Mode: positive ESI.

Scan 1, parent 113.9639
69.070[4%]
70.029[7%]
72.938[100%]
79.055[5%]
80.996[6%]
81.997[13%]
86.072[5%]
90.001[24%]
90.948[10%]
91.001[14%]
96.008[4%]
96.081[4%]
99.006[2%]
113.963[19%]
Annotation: Likely iron adduct ion: FeC2H4NO+. This scan alone may not settle the call. Estimated probability 0.95.

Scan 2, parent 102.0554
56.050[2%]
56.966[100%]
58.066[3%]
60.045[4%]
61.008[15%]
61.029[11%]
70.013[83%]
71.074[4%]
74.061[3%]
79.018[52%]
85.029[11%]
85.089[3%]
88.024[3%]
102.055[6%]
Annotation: Tentative composition C4H8NO2+. Some main peaks are unassigned, so the spectrum may be mixed.

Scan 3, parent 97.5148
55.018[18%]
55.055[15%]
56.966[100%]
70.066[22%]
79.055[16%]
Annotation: No annotation.

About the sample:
Organism listed for the study: Rattus norvegicus
Acquired on: Thermo Q Exactive HF-X Orbitrap
Preparation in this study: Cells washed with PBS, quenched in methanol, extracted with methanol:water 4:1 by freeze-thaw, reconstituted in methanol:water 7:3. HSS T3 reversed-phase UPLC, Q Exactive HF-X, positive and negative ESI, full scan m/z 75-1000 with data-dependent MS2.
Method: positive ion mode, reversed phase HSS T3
Run details: chromatography: Reversed phase; ACQUITY UPLC HSS T3 (100 x 2.1mm,1.8um); material: Rat H9C2 cell line
Study: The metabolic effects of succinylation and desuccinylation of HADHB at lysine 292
